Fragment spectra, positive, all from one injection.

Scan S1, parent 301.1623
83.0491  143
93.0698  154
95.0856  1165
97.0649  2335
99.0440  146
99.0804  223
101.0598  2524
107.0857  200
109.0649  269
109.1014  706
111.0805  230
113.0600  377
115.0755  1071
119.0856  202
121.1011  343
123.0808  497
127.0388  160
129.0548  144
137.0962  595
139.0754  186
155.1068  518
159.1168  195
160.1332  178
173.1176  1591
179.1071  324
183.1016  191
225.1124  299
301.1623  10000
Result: Ion C13H26NaO6+, likely [M+Na]+ of C13H26O6; structure open. This ion alone may not settle the call. RT = 324 s.
Annotated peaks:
  301.1623 = C13H26NaO6+ (precursor)
  183.1016 = C10H15O3+ (loss of C3H11NaO3)
  179.1071 = C11H15O2+ (loss of C2H11NaO4)
  173.1176 = C9H17O3+ (loss of C4H9NaO3)
  159.1168 = C12H15+ (loss of CH11NaO6)
  155.1068 = C9H15O2+ (loss of C4H11NaO4)
  139.0754 = C8H11O2+ (loss of C5H15NaO4)
  129.0548 = C6H9O3+ (loss of C7H17NaO3)
  127.0388 = C6H7O3+ (loss of C7H19NaO3)
  119.0856 = C9H11+ (loss of C4H15NaO6)
  115.0755 = C6H11O2+ (loss of C7H15NaO4)
  113.0600 = C6H9O2+ (loss of C7H17NaO4)
  111.0805 = C7H11O+ (loss of C6H15NaO5)
  109.1014 = C8H13+ (loss of C5H13NaO6)
  109.0649 = C7H9O+ (loss of C6H17NaO5)
  107.0857 = C8H11+ (loss of C5H15NaO6)
  101.0598 = C5H9O2+
  99.0804 = C6H11O+
  99.0440 = C5H7O2+
  97.0649 = C6H9O+
  95.0856 = C7H11+
  93.0698 = C7H9+
  83.0491 = C5H7O+

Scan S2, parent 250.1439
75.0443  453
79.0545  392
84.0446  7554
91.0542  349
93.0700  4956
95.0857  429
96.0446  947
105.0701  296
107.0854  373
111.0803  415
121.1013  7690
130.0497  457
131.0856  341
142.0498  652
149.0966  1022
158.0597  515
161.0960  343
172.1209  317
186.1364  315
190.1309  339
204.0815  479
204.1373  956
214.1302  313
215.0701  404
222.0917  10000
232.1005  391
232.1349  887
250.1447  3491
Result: Ion formula C14H20NO3+; adduct and structure open. RT = 325 s.
Annotated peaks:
  250.1447 = C14H20NO3+ (precursor)
  149.0966 = C10H13O+ (loss of C4H7NO2)
  142.0498 = C6H8NO3+ (loss of C8H12)
  130.0497 = C5H8NO3+ (loss of C9H12)
  111.0803 = C7H11O+ (loss of C7H9NO2)
  96.0446 = C5H6NO+ (loss of C9H14O2)
  95.0857 = C7H11+ (loss of C7H9NO3)
  93.0700 = C7H9+ (loss of C7H11NO3)
  84.0446 = C4H6NO+ (loss of C10H14O2)
  75.0443 = C3H7O2+ (loss of C11H13NO)

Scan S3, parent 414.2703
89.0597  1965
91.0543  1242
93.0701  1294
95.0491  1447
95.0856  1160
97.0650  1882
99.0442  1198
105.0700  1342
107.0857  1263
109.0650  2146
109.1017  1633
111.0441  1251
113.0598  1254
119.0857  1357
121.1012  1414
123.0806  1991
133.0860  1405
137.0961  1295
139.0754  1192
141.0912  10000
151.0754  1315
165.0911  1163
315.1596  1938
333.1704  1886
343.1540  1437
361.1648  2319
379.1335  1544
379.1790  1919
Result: Small ions: 151.0754 C9H11O2+, 141.0912 C8H13O2+, 119.0857 C9H11+, 113.0598 C6H9O2+, 111.0441 C6H7O2+, 109.1017 C8H13+, 109.0650 C7H9O+, 107.0857 C8H11+, 105.0700 C8H9+, 99.0442 C5H7O2+, 97.0650 C6H9O+, 95.0856 C7H11+, 95.0491 C6H7O+, 93.0701 C7H9+, 91.0543 C7H7+, 89.0597 C4H9O2+. Commonly read as 89.0597 (polyethylene glycol unit), though other structures fit. Formula candidates: C18H40NO9+ (71% of fragment height). RT = 330 s

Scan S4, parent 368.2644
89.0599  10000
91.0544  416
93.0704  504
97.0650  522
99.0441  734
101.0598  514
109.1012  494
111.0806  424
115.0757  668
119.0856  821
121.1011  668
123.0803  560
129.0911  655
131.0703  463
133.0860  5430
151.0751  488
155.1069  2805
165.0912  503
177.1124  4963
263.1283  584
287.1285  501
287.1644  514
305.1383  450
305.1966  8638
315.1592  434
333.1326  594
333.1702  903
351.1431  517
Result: Best ion formula, uncertain: C17H38NO7+. RT = 336 s.
Annotated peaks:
  305.1966 = C15H29O6+ (loss of C2H9NO)
  177.1124 = C8H17O4+ (loss of C9H21NO3)
  165.0912 = C10H13O2+
  155.1069 = C9H15O2+
  151.0751 = C9H11O2+
  131.0703 = C6H11O3+
  129.0911 = C7H13O2+
  119.0856 = C9H11+
  115.0757 = C6H11O2+
  111.0806 = C7H11O+
  109.1012 = C8H13+
  101.0598 = C5H9O2+
  99.0441 = C5H7O2+
  97.0650 = C6H9O+
  93.0704 = C7H9+
  91.0544 = C7H7+
  89.0599 = C4H9O2+

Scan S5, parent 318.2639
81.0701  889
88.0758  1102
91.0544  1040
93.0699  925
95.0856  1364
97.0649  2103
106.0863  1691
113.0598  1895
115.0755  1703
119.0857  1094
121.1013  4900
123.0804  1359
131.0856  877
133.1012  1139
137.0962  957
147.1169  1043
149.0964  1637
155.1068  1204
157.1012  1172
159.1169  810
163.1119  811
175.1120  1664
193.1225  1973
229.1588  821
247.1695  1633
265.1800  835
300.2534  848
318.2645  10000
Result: Ion formula C17H36NO4+; adduct and structure open. This scan alone may not settle the call. RT = 338 s.
Annotated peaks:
  318.2645 = C17H36NO4+ (precursor)
  300.2534 = C17H34NO3+ (loss of H2O)
  163.1119 = C11H15O+ (loss of C6H21NO3)
  159.1169 = C12H15+ (loss of C5H21NO4)
  157.1012 = C12H13+ (loss of C5H23NO4)
  155.1068 = C9H15O2+ (loss of C8H21NO2)
  149.0964 = C10H13O+ (loss of C7H23NO3)
  147.1169 = C11H15+ (loss of C6H21NO4)
  131.0856 = C10H11+ (loss of C7H25NO4)
  119.0857 = C9H11+ (loss of C8H25NO4)
  115.0755 = C6H11O2+
  113.0598 = C6H9O2+
  106.0863 = C4H12NO2+
  97.0649 = C6H9O+
  95.0856 = C7H11+
  93.0699 = C7H9+
  91.0544 = C7H7+
  88.0758 = C4H10NO+
  81.0701 = C6H9+

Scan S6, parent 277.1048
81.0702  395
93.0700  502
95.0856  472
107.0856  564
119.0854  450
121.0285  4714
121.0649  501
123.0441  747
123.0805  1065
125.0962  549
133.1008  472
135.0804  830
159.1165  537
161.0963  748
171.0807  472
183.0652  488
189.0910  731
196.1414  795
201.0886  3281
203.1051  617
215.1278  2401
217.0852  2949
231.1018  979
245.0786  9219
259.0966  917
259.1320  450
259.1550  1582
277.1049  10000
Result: Best ion formula, uncertain: C13H18NaO5+. RT = 341 s.
Annotated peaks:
  277.1049 = C13H18NaO5+ (precursor)
  245.0786 = C12H14NaO4+ (loss of CH4O)
  217.0852 = C13H13O3+ (loss of H5NaO2)
  203.1051 = C11H16NaO2+ (loss of C2H2O3)
  201.0886 = C11H14NaO2+ (loss of C2H4O3)
  189.0910 = C12H13O2+ (loss of CH5NaO3)
  183.0652 = C9H11O4+ (loss of C4H7NaO)
  171.0807 = C12H11O+ (loss of CH7NaO4)
  161.0963 = C11H13O+ (loss of C2H5NaO4)
  159.1165 = C12H15+ (loss of CH3NaO5)
  135.0804 = C9H11O+ (loss of C4H7NaO4)
  125.0962 = C8H13O+ (loss of C5H5NaO4)
  123.0441 = C7H7O2+ (loss of C6H11NaO3)
  121.0649 = C8H9O+ (loss of C5H9NaO4)
  121.0285 = C7H5O2+ (loss of C6H13NaO3)
  119.0854 = C9H11+ (loss of C4H7NaO5)
  107.0856 = C8H11+ (loss of C5H7NaO5)
  95.0856 = C7H11+ (loss of C6H7NaO5)
  93.0700 = C7H9+ (loss of C6H9NaO5)
  81.0702 = C6H9+ (loss of C7H9NaO5)

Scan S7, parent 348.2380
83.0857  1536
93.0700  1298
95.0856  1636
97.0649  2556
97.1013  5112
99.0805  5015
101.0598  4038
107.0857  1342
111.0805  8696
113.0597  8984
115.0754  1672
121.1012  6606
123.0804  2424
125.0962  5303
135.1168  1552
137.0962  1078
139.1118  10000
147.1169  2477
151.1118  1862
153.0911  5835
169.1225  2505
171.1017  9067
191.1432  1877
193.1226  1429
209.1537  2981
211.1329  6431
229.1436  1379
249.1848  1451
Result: Ion C17H34NO6+, likely [M+NH4]+ of C17H30O6; structure open. This scan alone may not settle the call. RT = 345 s.
Annotated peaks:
  249.1848 = C16H25O2+ (loss of CH9NO4)
  229.1436 = C12H21O4+ (loss of C5H13NO2)
  191.1432 = C13H19O+ (loss of C4H15NO5)
  171.1017 = C9H15O3+ (loss of C8H19NO3)
  169.1225 = C10H17O2+ (loss of C7H17NO4)
  153.0911 = C9H13O2+ (loss of C8H21NO4)
  151.1118 = C10H15O+ (loss of C7H19NO5)
  147.1169 = C11H15+
  139.1118 = C9H15O+
  135.1168 = C10H15+
  125.0962 = C8H13O+
  115.0754 = C6H11O2+
  113.0597 = C6H9O2+
  111.0805 = C7H11O+
  107.0857 = C8H11+
  101.0598 = C5H9O2+
  99.0805 = C6H11O+
  97.1013 = C7H13+
  97.0649 = C6H9O+
  95.0856 = C7H11+
  93.0700 = C7H9+
  83.0857 = C6H11+

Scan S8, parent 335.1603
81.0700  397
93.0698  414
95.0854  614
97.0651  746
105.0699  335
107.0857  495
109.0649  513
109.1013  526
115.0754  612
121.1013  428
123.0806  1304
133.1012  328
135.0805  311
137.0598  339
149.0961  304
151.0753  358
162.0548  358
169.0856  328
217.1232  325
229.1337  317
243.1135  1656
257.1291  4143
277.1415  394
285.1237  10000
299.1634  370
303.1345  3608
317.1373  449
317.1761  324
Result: Ion C17H23N2O5+, likely [M+H]+ of C17H22N2O5; structure open. RT = 346 s.
Annotated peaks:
  303.1345 = C16H19N2O4+ (loss of CH4O)
  285.1237 = C16H17N2O3+ (loss of CH6O2)
  257.1291 = C15H17N2O2+ (loss of C2H6O3)
  243.1135 = C14H15N2O2+ (loss of C3H8O3)
  115.0754 = C6H11O2+
  109.1013 = C8H13+
  109.0649 = C7H9O+
  107.0857 = C8H11+
  97.0651 = C6H9O+
  95.0854 = C7H11+
  93.0698 = C7H9+

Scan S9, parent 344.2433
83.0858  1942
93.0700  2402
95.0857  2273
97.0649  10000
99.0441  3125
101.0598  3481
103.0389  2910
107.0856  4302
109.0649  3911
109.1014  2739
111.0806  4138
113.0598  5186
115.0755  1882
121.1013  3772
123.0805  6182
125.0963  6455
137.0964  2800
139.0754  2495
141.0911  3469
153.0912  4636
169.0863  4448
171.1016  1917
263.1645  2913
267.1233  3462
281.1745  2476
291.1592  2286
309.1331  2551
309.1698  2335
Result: Ion C18H34NO5+, likely [M+NH4]+ of C18H30O5; structure open. This scan alone may not settle the call. RT = 362 s.
Annotated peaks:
  281.1745 = C16H25O4+ (loss of C2H9NO)
  263.1645 = C16H23O3+ (loss of C2H11NO2)
  171.1016 = C9H15O3+ (loss of C9H19NO2)
  169.0863 = C9H13O3+ (loss of C9H21NO2)
  153.0912 = C9H13O2+ (loss of C9H21NO3)
  141.0911 = C8H13O2+
  139.0754 = C8H11O2+
  125.0963 = C8H13O+
  115.0755 = C6H11O2+
  113.0598 = C6H9O2+
  111.0806 = C7H11O+
  109.1014 = C8H13+
  109.0649 = C7H9O+
  107.0856 = C8H11+
  103.0389 = C4H7O3+
  101.0598 = C5H9O2+
  99.0441 = C5H7O2+
  97.0649 = C6H9O+
  95.0857 = C7H11+
  93.0700 = C7H9+
  83.0858 = C6H11+

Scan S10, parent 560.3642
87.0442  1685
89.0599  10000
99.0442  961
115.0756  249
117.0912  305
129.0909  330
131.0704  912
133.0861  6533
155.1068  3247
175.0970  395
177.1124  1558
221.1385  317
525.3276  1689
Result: Ion C25H54NO12+, likely [M+NH4]+ of C25H50O12; structure open. RT = 377 s.
Annotated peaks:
  525.3276 = C25H49O11+ (loss of H2O + NH3)
  177.1124 = C8H17O4+
  155.1068 = C9H15O2+
  131.0704 = C6H11O3+
  99.0442 = C5H7O2+
  89.0599 = C4H9O2+
  87.0442 = C4H7O2+

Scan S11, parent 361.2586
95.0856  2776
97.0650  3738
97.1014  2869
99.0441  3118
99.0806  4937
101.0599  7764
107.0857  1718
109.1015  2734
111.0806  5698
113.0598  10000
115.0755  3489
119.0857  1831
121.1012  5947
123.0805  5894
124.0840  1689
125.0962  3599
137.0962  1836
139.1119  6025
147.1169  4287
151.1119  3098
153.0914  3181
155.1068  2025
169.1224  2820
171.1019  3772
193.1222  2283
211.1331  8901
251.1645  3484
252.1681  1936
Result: Best ion formula, uncertain: C19H37O6+. RT = 382 s.
Annotated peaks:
  193.1222 = C12H17O2+ (loss of C7H20O4)
  171.1019 = C9H15O3+ (loss of C10H22O3)
  169.1224 = C10H17O2+ (loss of C9H20O4)
  155.1068 = C9H15O2+
  153.0914 = C9H13O2+
  151.1119 = C10H15O+
  147.1169 = C11H15+
  139.1119 = C9H15O+
  125.0962 = C8H13O+
  119.0857 = C9H11+
  115.0755 = C6H11O2+
  113.0598 = C6H9O2+
  111.0806 = C7H11O+
  109.1015 = C8H13+
  107.0857 = C8H11+
  101.0599 = C5H9O2+
  99.0806 = C6H11O+
  99.0441 = C5H7O2+
  97.1014 = C7H13+
  97.0650 = C6H9O+
  95.0856 = C7H11+

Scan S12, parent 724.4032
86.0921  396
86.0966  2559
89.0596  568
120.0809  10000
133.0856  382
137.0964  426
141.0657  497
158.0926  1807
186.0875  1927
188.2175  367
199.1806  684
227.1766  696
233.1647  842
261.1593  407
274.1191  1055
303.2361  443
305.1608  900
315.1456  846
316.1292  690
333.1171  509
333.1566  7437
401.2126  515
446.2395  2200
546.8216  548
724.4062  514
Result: Small ions: 158.0926 C6H12N3O2+, 120.0809 C8H10N+, 89.0596 C4H9O2+, 86.0966 C5H12N+. Commonly read as 120.0809 (phenylalanine immonium), 86.0966 (leucine or isoleucine immonium), though other structures fit. RT = 385 s

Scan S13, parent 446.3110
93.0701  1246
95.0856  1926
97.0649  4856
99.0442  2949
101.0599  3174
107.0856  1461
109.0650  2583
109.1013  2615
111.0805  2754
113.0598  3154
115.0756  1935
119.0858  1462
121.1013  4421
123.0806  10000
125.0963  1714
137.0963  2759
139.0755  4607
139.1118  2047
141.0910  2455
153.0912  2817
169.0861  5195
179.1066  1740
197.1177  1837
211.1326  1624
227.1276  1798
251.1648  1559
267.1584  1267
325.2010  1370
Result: Formula candidates: C23H44NO7+ (100% of fragment height). Under C23H44NO7+: assigned ions: 227.1276 C12H19O4+, 211.1326 C12H19O3+, 197.1177 C11H17O3+, 179.1066 C11H15O2+, 169.0861 C9H13O3+, 153.0912 C9H13O2+, 141.0910 C8H13O2+, 139.1118 C9H15O+, 139.0755 C8H11O2+, 125.0963 C8H13O+, 119.0858 C9H11+, 115.0756 C6H11O2+, 113.0598 C6H9O2+, 111.0805 C7H11O+, 109.1013 C8H13+, 109.0650 C7H9O+, 107.0856 C8H11+, 101.0599 C5H9O2+, 99.0442 C5H7O2+, 97.0649 C6H9O+, 95.0856 C7H11+, 93.0701 C7H9+. RT = 388 s

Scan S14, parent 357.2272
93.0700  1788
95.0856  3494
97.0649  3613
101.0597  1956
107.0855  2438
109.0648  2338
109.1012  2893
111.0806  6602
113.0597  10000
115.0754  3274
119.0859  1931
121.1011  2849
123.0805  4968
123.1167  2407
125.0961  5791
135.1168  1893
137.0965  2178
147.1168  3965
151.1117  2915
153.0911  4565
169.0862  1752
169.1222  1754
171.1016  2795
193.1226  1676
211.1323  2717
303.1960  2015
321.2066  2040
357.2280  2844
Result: Best ion formula, uncertain: C19H33O6+. RT = 392 s.
Candidates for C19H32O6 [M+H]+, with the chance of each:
  Octalactin A, CC(C)C(O)CC1OC1(C)C(=O)C(C)C1CCC(C)C(O)CC(=O)O1, p=5%
  CC1C(=O)C(C)(C)C(O)CC(=O)OCCC2OC2(C)CCCCC1O, p=5%
  other, p=90%
Annotated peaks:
  357.2280 = C19H33O6+ (precursor)
  321.2066 = C19H29O4+ (loss of 2 H2O)
  303.1960 = C19H27O3+ (loss of 3 H2O)
  211.1323 = C12H19O3+ (loss of C7H14O3)
  193.1226 = C12H17O2+ (loss of C7H16O4)
  171.1016 = C9H15O3+ (loss of C10H18O3)
  169.1222 = C10H17O2+ (loss of C9H16O4)
  169.0862 = C9H13O3+ (loss of C10H20O3)
  153.0911 = C9H13O2+
  151.1117 = C10H15O+
  147.1168 = C11H15+
  135.1168 = C10H15+
  125.0961 = C8H13O+
  123.1167 = C9H15+
  119.0859 = C9H11+
  115.0754 = C6H11O2+
  113.0597 = C6H9O2+
  111.0806 = C7H11O+
  109.1012 = C8H13+
  109.0648 = C7H9O+
  107.0855 = C8H11+
  101.0597 = C5H9O2+
  97.0649 = C6H9O+
  95.0856 = C7H11+
  93.0700 = C7H9+

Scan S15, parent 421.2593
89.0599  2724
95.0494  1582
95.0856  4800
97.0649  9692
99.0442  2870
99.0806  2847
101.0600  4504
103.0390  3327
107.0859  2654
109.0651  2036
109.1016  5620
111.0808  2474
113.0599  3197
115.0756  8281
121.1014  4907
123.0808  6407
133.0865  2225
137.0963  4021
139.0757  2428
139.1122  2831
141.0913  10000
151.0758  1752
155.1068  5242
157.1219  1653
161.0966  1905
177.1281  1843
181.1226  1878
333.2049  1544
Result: Best ion formula, uncertain: C24H37O6+. RT = 393 s.
Annotated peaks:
  181.1226 = C11H17O2+
  177.1281 = C12H17O+
  161.0966 = C11H13O+
  157.1219 = C9H17O2+
  155.1068 = C9H15O2+
  151.0758 = C9H11O2+
  141.0913 = C8H13O2+
  139.1122 = C9H15O+
  139.0757 = C8H11O2+
  115.0756 = C6H11O2+
  113.0599 = C6H9O2+
  111.0808 = C7H11O+
  109.1016 = C8H13+
  109.0651 = C7H9O+
  107.0859 = C8H11+
  103.0390 = C4H7O3+
  101.0600 = C5H9O2+
  99.0806 = C6H11O+
  99.0442 = C5H7O2+
  97.0649 = C6H9O+
  95.0856 = C7H11+
  95.0494 = C6H7O+

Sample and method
Species: Pseudo-nitzschia cuspidata
MS platform: Q Exactive
Method: Q Exactive
Treatment: jasmonic acid
Study: 220420 PcuspJA EnvMetabOrbi
Keywords: Ocean
